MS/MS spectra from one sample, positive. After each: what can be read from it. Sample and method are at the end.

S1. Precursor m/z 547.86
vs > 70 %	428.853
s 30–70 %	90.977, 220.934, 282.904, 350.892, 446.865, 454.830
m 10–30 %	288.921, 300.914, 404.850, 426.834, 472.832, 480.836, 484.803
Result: Reads as inorganic or metal-containing ion. RT = 4.2 min

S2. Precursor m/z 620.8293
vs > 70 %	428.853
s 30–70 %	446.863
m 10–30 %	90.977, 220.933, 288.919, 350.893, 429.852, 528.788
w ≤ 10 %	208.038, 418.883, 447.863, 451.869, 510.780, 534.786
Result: Reads as inorganic or metal-containing ion. RT = 4.2 min

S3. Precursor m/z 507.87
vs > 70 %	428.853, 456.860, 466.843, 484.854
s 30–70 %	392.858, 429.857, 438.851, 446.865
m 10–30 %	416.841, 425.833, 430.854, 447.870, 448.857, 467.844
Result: Reads as inorganic or metal-containing ion. RT = 4.2 min

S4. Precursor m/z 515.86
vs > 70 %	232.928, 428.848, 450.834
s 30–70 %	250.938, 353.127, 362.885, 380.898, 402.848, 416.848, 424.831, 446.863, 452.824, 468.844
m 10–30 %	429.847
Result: Reads as inorganic or metal-containing ion. RT = 4.2 min

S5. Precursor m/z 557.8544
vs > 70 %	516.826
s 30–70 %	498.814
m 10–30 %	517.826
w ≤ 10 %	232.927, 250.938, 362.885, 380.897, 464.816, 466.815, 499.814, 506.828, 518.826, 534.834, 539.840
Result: Reads as inorganic or metal-containing ion. RT = 4.2 min

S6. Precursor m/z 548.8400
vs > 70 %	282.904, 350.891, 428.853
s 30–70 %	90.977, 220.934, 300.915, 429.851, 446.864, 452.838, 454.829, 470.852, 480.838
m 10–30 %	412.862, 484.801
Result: Reads as inorganic or metal-containing ion. RT = 4.3 min

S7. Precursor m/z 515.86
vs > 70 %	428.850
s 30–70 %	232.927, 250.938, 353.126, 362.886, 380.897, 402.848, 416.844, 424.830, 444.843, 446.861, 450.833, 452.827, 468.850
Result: Reads as inorganic or metal-containing ion. RT = 4.3 min

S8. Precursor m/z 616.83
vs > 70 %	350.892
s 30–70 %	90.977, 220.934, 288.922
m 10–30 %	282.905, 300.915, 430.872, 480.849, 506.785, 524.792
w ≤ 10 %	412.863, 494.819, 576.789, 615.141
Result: Reads as inorganic or metal-containing ion. RT = 4.3 min

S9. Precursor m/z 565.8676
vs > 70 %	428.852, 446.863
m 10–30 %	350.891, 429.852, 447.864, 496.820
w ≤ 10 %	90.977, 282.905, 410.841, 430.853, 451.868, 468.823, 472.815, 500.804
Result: Reads as inorganic or metal-containing ion. RT = 4.3 min

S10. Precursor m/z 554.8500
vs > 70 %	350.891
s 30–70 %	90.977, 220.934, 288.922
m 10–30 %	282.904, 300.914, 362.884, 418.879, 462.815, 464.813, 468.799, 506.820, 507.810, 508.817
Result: Reads as inorganic or metal-containing ion. RT = 4.3 min

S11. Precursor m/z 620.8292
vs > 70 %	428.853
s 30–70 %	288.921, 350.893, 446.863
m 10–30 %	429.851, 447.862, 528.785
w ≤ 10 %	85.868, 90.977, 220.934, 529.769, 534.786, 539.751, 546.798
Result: Reads as inorganic or metal-containing ion. RT = 4.3 min

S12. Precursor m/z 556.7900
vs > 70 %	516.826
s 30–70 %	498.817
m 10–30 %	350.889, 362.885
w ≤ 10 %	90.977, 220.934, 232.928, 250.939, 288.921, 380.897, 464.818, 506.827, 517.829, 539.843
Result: Reads as inorganic or metal-containing ion. RT = 4.3 min

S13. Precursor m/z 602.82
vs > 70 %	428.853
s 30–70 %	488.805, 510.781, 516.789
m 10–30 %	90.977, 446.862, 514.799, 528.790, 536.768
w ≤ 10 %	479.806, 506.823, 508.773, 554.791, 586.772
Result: Reads as inorganic or metal-containing ion. RT = 4.3 min

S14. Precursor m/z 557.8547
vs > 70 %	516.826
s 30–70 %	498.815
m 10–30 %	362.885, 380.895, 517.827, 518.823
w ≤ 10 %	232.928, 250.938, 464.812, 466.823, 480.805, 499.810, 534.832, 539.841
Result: Reads as inorganic or metal-containing ion. RT = 4.3 min

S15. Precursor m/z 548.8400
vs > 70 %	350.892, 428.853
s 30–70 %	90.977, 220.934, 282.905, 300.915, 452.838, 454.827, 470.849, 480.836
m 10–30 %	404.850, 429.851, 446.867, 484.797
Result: Reads as inorganic or metal-containing ion. RT = 4.4 min

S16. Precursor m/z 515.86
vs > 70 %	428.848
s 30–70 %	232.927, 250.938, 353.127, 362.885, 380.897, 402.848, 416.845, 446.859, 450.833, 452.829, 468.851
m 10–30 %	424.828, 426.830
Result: Reads as inorganic or metal-containing ion. RT = 4.4 min

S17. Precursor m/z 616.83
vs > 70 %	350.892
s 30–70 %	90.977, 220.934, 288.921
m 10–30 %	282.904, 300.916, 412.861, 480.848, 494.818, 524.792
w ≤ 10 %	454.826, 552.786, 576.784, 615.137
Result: Reads as inorganic or metal-containing ion. RT = 4.4 min

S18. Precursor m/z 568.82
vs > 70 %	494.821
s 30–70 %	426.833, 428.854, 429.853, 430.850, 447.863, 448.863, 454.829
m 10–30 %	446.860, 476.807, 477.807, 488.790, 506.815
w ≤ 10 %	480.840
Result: Reads as inorganic or metal-containing ion. RT = 4.4 min

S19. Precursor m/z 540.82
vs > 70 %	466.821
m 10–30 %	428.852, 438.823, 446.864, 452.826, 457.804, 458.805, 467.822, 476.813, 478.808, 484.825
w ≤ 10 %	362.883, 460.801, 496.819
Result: Reads as inorganic or metal-containing ion. RT = 4.4 min

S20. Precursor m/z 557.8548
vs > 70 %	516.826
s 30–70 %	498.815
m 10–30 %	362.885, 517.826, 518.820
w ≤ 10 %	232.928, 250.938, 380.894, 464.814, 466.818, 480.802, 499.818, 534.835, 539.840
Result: Reads as inorganic or metal-containing ion. RT = 4.5 min

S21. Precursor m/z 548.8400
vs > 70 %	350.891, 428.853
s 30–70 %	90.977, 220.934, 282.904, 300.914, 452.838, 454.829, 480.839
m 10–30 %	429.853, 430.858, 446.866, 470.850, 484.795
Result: Reads as inorganic or metal-containing ion. RT = 4.5 min

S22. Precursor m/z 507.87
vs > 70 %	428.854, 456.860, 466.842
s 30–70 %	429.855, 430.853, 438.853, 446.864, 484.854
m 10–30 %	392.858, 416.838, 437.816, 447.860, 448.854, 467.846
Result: Reads as inorganic or metal-containing ion. RT = 4.5 min

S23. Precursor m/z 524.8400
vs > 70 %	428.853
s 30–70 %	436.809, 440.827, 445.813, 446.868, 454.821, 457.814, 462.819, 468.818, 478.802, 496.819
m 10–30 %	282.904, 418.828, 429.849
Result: Reads as inorganic or metal-containing ion. RT = 4.5 min

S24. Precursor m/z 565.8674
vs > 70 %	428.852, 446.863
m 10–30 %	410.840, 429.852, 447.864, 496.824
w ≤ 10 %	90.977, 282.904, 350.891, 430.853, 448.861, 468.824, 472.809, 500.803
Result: Reads as inorganic or metal-containing ion. RT = 4.5 min

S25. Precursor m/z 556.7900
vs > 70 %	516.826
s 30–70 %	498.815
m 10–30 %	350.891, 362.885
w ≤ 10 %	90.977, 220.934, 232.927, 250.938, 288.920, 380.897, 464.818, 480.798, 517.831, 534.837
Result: Reads as inorganic or metal-containing ion. RT = 4.5 min

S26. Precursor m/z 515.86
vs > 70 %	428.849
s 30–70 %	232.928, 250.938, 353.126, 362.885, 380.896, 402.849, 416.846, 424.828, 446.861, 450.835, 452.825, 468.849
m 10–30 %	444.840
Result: Reads as inorganic or metal-containing ion. RT = 4.5 min

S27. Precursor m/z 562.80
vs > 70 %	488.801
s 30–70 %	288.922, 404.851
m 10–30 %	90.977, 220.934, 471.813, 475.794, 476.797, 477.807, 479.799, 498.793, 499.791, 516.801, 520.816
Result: Reads as inorganic or metal-containing ion. RT = 4.5 min

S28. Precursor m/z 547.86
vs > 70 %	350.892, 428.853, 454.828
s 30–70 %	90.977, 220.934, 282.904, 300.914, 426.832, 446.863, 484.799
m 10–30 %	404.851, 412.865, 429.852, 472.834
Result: Reads as inorganic or metal-containing ion. RT = 4.5 min

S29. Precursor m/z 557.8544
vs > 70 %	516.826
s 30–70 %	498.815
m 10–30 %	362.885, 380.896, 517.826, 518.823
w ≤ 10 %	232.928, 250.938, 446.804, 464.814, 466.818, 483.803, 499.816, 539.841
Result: Reads as inorganic or metal-containing ion. RT = 4.6 min

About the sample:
Organism or sample type: Nostoc punctiforme
MS platform: Q Exactive
Preparation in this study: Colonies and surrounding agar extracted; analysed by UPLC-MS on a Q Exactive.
Run details: strain: ATCC 29133 (PCC 73102); genotype: pks2 knockout; extract: colony and surrounding agar
Study: Nostoc punctiforme ATCC 29133
